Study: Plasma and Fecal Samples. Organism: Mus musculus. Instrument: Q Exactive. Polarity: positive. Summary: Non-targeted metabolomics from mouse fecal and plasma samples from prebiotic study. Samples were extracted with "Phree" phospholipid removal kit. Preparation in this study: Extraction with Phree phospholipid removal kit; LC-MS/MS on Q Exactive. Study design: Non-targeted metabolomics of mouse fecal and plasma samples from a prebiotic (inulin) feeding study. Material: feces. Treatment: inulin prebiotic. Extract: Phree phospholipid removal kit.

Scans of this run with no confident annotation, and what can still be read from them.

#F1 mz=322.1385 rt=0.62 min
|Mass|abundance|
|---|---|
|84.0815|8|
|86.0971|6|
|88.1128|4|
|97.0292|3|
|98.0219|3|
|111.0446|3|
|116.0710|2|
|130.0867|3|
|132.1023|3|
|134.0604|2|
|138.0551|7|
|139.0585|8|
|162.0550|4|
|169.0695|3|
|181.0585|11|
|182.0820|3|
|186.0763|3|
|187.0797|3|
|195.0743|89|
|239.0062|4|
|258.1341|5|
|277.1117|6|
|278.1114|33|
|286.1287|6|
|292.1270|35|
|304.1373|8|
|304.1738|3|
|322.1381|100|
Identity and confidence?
By mass alone: 138.0551 C7H8NO2+, 86.0971 C5H12N+, 84.0815 C5H10N+. No formula scored well. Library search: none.

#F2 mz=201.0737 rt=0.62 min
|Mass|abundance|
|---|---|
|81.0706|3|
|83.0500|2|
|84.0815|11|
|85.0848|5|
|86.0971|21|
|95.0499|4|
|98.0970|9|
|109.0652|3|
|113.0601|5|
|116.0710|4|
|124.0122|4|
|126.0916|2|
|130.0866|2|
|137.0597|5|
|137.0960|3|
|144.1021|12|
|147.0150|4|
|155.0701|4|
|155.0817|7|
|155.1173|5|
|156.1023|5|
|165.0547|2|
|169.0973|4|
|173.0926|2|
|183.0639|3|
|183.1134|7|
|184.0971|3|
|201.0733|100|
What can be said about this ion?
Neutral losses: H2O to 183.0639. By mass alone: 155.0817 C7H11N2O2+. No formula scored well. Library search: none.

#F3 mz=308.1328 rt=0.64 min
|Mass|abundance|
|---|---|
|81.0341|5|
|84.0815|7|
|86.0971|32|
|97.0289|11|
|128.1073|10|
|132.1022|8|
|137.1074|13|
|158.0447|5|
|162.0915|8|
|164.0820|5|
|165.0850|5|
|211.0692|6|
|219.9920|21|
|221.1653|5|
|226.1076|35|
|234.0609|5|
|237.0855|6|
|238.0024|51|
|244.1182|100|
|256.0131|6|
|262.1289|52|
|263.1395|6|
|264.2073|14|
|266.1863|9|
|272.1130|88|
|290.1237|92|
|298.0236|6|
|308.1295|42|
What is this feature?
Best ion formula, uncertain: C12H22NO8+.
Peak assignments: 290.1237: C12H20NO7+ (loss of H2O) | 272.1130: C12H18NO6+ (loss of 2 H2O) | 262.1289: C11H20NO6+ (loss of CH2O2) | 244.1182: C11H18NO5+ (loss of CH2O2 + H2O) | 234.0609: C8H12NO7+ (loss of C4H10O) | 226.1076: C11H16NO4+ (loss of CH6O4) | 162.0915: C10H12NO+ (loss of C2H10O7) | 158.0447: C6H8NO4+ (loss of C6H14O4) | 132.1022: C6H14NO2+ (loss of C6H8O6) | 128.1073: C7H14NO+ (loss of C5H8O7) | 97.0289: C5H5O2+ | 86.0971: C5H12N+ | 84.0815: C5H10N+ | 81.0341: C5H5O+

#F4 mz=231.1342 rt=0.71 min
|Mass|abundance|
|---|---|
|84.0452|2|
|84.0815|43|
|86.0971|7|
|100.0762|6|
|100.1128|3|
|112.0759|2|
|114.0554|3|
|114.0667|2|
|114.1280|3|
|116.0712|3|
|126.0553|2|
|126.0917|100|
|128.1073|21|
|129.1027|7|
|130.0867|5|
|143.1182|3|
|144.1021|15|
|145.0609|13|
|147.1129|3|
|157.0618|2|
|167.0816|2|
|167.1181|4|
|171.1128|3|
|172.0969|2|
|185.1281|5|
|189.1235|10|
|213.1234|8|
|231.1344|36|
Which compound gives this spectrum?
[M+H]+ of C10H18N2O4, probably N,N'-Diacetyl-lysine, CC(=O)NCCCCC(NC(C)=O)C(=O)O. Class: Carboxylic acids and derivatives.
Structure candidates for C10H18N2O4 [M+H]+, most likely first: N,N'-Diacetyl-lysine, CC(=O)NCCCCC(NC(C)=O)C(=O)O: 0.73 | other: 0.27
Peak assignments: 231.1344: C10H19N2O4+ (precursor) | 213.1234: C10H17N2O3+ (loss of H2O) | 189.1235: C8H17N2O3+ (loss of C2H2O) | 185.1281: C9H17N2O2+ (loss of CH2O2) | 145.0609: C5H9N2O3+ (loss of C5H10O) | 144.1021: C7H14NO2+ (loss of C3H5NO2) | 130.0867: C6H12NO2+ (loss of C4H7NO2) | 129.1027: C6H13N2O+ (loss of C4H6O3) | 128.1073: C7H14NO+ (loss of C3H5NO3) | 126.0917: C7H12NO+ (loss of C3H7NO3) | 100.0762: C5H10NO+ (piece *CCCNC(C)=O) | 86.0971: C5H12N+ (loss of C5H7NO4) | 84.0815: C5H10N+ (loss of C5H9NO4)

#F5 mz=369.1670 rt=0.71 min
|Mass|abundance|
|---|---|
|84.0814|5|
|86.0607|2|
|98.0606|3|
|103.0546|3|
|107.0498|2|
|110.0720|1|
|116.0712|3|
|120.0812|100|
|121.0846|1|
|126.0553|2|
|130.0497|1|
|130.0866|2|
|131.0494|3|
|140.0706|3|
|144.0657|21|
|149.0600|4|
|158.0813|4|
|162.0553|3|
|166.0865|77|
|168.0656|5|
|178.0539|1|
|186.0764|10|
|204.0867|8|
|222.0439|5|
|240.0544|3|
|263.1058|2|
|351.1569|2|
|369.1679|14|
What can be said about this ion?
By mass alone: 144.0657 C6H10NO3+, 120.0812 C8H10N+, 84.0814 C5H10N+. Possible markers: 120.0812 (phenylalanine immonium). Tentative formulas, best first: C16H26N4O4P+, score 0.17; C17H25N2O7+, score 0.13. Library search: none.

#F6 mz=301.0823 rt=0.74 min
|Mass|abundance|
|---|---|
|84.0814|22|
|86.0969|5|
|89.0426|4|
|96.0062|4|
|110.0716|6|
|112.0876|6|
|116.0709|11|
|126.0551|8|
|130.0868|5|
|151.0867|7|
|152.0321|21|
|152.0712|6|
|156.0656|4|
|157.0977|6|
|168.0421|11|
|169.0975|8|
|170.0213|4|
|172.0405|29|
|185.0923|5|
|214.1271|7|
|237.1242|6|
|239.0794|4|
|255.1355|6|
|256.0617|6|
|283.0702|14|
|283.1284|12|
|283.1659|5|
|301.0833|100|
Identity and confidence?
[M+Na]+ of C10H18N2O5S; best candidate, uncertain: gamma-Glutamylmethionine, CSCCC(NC(=O)CCC(N)C(=O)O)C(=O)O. Class: Carboxylic acids and derivatives. This scan alone may not settle the call.
Structure candidates for C10H18N2O5S [M+Na]+, most likely first: gamma-Glutamylmethionine, CSCCC(NC(=O)CCC(N)C(=O)O)C(=O)O: 0.53 | other: 0.47
Peak assignments: 301.0833: C10H18N2NaO5S+ (precursor) | 256.0617: C9H15NNaO4S+ (loss of CH3NO) | 185.0923: C8H13N2O3+ (loss of C2H5NaO2S) | 172.0405: C5H11NNaO2S+ (loss of C5H7NO3) | 169.0975: C8H13N2O2+ (loss of C2H5NaO3S) | 157.0977: C7H13N2O2+ (loss of C3H5NaO3S) | 156.0656: C7H10NO3+ (loss of C3H8NNaO2S) | 152.0712: C8H10NO2+ (loss of C2H8NNaO3S) | 152.0321: C5H7NNaO3+ (loss of C5H11NO2S) | 151.0867: C8H11N2O+ (loss of C2H7NaO4S) | 130.0868: C6H12NO2+ (loss of C4H6NNaO3S) | 126.0551: C6H8NO2+ (loss of C4H10NNaO3S) | 116.0709: C5H10NO2+ (loss of C5H8NNaO3S) | 96.0062: C2H3NNaO2+ | 89.0426: C4H9S+ | 86.0969: C5H12N+ | 84.0814: C5H10N+

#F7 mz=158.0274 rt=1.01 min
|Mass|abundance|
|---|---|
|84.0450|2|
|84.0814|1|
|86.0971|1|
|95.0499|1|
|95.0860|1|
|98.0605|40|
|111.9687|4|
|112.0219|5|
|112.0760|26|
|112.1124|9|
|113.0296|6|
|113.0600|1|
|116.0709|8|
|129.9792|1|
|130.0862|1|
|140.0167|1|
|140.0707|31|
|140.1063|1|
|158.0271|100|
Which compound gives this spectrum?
Best ion formula, uncertain: C6H8NO2S+.

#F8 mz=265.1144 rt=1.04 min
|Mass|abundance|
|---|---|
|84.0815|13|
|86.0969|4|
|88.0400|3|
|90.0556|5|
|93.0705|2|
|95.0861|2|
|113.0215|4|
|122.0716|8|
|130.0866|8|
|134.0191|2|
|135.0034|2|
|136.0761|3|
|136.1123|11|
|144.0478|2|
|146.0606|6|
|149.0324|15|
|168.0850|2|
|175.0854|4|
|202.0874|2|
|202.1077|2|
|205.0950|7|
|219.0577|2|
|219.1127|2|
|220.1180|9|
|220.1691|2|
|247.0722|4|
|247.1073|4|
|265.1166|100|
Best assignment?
Best ion formula, uncertain: C11H18N2NaO4+.
Peak assignments: 265.1166: C11H18N2NaO4+ (precursor) | 205.0950: C9H14N2NaO2+ (loss of C2H4O2) | 202.1077: C9H16NO4+ (loss of C2H2NNa) | 175.0854: C8H12N2NaO+ (loss of C3H6O3) | 149.0324: C5H6N2NaO2+ (loss of C6H12O2) | 146.0606: C9H8NO+ (loss of C2H10NNaO3) | 136.1123: C9H14N+ (loss of C2H4NNaO4) | 136.0761: C8H10NO+ (loss of C3H8NNaO3) | 130.0866: C6H12NO2+ (loss of C5H6NNaO2) | 113.0215: C3H6NaO3+ (loss of C8H12N2O) | 95.0861: C7H11+ (loss of C4H7N2NaO4) | 93.0705: C7H9+ (loss of C4H9N2NaO4) | 90.0556: C3H8NO2+ (loss of C8H10NNaO2) | 88.0400: C3H6NO2+ (loss of C8H12NNaO2) | 86.0969: C5H12N+ (loss of C6H6NNaO4) | 84.0815: C5H10N+ (loss of C6H8NNaO4)

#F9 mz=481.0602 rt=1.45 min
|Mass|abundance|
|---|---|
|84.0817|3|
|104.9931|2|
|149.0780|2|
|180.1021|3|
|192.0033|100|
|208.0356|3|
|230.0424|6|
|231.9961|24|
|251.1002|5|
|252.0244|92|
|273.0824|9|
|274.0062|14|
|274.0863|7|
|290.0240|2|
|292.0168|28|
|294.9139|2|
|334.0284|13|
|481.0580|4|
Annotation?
Tentative formulas, best first: C15H22N4O8PS2+, score 0.11. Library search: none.

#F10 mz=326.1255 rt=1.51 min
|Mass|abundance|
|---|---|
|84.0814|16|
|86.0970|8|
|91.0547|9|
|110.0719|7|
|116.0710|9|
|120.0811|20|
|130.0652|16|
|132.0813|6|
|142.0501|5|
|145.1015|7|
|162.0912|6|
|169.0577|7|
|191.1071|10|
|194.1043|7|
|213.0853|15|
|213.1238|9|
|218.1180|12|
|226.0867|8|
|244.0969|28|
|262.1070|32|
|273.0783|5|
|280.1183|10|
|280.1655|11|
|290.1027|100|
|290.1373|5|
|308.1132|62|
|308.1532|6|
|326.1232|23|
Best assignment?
By mass alone: 145.1015 C11H13+, 132.0813 C9H10N+, 130.0652 C9H8N+, 120.0811 C8H10N+, 116.0710 C5H10NO2+, 91.0547 C7H7+, 86.0970 C5H12N+, 84.0814 C5H10N+. Possible markers: 130.0652 (indole methylene), 120.0811 (phenylalanine immonium), 84.0814 (lysine or pipecolate immonium). No formula scored well. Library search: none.

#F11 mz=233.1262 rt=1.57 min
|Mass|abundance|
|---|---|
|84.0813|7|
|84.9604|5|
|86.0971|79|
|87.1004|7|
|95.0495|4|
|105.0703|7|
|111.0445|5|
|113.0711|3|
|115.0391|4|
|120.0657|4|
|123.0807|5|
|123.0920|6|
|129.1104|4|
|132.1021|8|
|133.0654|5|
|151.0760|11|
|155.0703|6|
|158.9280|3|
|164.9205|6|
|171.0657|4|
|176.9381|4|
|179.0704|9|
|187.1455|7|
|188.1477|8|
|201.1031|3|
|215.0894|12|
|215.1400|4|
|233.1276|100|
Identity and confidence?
Best ion formula, uncertain: C11H18N2NaO2+. Another ion of the same compound would help confirm this.
Peak assignments: 233.1276: C11H18N2NaO2+ (precursor) | 151.0760: C9H11O2+ (loss of C2H7N2Na) | 133.0654: C9H9O+ (loss of C2H9N2NaO) | 132.1021: C6H14NO2+ (loss of C5H4NNa) | 123.0920: C7H11N2+ (loss of C4H7NaO2) | 123.0807: C8H11O+ (loss of C3H7N2NaO) | 113.0711: C5H9N2O+ (loss of C6H9NaO) | 111.0445: C6H7O2+ (loss of C5H11N2Na) | 105.0703: C8H9+ (loss of C3H9N2NaO2) | 95.0495: C6H7O+ (loss of C5H11N2NaO) | 86.0971: C5H12N+ (loss of C6H6NNaO2) | 84.0813: C5H10N+ (loss of C6H8NNaO2)

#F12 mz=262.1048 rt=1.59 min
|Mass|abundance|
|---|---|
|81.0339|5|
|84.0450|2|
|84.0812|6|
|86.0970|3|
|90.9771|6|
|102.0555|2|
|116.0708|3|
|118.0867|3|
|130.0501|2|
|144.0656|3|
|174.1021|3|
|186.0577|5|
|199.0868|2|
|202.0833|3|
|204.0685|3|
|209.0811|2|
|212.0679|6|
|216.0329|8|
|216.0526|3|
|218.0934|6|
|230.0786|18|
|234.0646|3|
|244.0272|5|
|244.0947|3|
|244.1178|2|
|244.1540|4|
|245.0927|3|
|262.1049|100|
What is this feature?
Best ion formula, uncertain: C12H17NNaO4+.
Peak assignments: 262.1049: C12H17NNaO4+ (precursor) | 244.0947: C12H15NNaO3+ (loss of H2O) | 230.0786: C11H13NNaO3+ (loss of CH4O) | 209.0811: C11H13O4+ (loss of CH4NNa) | 202.0833: C10H13NNaO2+ (loss of C2H4O2) | 144.0656: C6H10NO3+ (loss of C6H7NaO) | 130.0501: C5H8NO3+ (loss of C7H9NaO) | 118.0867: C5H12NO2+ (loss of C7H5NaO2) | 116.0708: C5H10NO2+ (loss of C7H7NaO2) | 102.0555: C4H8NO2+ (loss of C8H9NaO2) | 86.0970: C5H12N+ (loss of C7H5NaO4) | 84.0812: C5H10N+ (loss of C7H7NaO4) | 84.0450: C4H6NO+ (loss of C8H11NaO3) | 81.0339: C5H5O+ (loss of C7H12NNaO3)

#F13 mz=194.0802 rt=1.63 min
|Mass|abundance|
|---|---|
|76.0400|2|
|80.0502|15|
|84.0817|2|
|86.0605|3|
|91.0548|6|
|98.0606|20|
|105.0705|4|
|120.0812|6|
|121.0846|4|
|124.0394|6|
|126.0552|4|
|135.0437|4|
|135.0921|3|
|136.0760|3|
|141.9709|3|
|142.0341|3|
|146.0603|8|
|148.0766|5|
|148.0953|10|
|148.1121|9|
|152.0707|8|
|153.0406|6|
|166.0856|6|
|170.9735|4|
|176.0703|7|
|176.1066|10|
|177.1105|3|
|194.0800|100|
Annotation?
Neutral losses: H2O to 176.0703, CO to 166.0856, C2H2O to 152.0707, C2H2O3 to 120.0812. By mass alone: 136.0760 C8H10NO+, 126.0552 C6H8NO2+, 120.0812 C8H10N+, 105.0705 C8H9+, 98.0606 C5H8NO+, 91.0548 C7H7+, 86.0605 C4H8NO+, 84.0817 C5H10N+, 80.0502 C5H6N+, 76.0400 C2H6NO2+. Possible markers: 120.0812 (phenylalanine immonium), 91.0548 (benzyl or tropylium). No formula scored well. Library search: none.

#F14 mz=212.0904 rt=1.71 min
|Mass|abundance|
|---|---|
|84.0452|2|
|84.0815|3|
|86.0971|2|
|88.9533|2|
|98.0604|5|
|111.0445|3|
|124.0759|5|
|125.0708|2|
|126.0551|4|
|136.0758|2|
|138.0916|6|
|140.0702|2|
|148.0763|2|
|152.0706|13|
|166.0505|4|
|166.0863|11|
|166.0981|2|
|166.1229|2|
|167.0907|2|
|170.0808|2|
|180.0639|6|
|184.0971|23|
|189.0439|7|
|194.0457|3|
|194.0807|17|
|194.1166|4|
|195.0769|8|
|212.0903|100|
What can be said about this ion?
Neutral losses: H2O to 194.0807, CH4O to 180.0639, CH2O2 to 166.0863, C2H4O2 to 152.0706. By mass alone: 138.0916 C8H12NO+, 126.0551 C6H8NO2+, 124.0759 C7H10NO+, 111.0445 C6H7O2+, 98.0604 C5H8NO+, 86.0971 C5H12N+, 84.0815 C5H10N+, 84.0452 C4H6NO+. No formula scored well. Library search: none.

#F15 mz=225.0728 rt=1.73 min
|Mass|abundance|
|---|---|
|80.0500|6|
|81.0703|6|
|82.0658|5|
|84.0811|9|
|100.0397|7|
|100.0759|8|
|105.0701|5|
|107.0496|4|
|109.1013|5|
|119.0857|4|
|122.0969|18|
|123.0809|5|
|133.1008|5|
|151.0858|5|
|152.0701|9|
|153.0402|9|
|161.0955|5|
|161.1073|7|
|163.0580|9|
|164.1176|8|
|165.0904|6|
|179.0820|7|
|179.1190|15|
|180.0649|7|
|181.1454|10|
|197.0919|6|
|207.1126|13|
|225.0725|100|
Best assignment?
By mass alone: 123.0809 C8H11O+, 81.0703 C6H9+. No formula scored well. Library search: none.
